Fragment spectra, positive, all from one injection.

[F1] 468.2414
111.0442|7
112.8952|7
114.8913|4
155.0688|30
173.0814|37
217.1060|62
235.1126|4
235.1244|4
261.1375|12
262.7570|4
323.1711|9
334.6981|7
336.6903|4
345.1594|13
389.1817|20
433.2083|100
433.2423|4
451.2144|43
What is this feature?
Ion formula probably C20H38NO11+. This ion alone may not settle the call. RT = 21 s

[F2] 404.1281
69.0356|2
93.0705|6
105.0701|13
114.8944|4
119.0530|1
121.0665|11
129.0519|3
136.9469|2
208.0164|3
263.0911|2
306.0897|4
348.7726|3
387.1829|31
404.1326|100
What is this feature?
Small ions: 105.0701 C8H9+, 93.0705 C7H9+. RT = 27 s

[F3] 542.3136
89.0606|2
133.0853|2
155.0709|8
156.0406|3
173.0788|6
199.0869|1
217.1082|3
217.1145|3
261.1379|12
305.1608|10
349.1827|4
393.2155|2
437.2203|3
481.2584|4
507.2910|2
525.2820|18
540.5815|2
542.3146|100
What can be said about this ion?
Small ions: 155.0709 C8H11O3+, 89.0606 C4H9O2+. RT = 28 s

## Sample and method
Organism or sample type: Mus musculus
Method: positive ion mode
Health: diabetic
Material: Retina
Genotype: db/db diabetic
Dataset: Metabolomics Workbench ST000667 - GNPS - Diabetic Microvascular Plasma/Tissue Comparison
MassIVE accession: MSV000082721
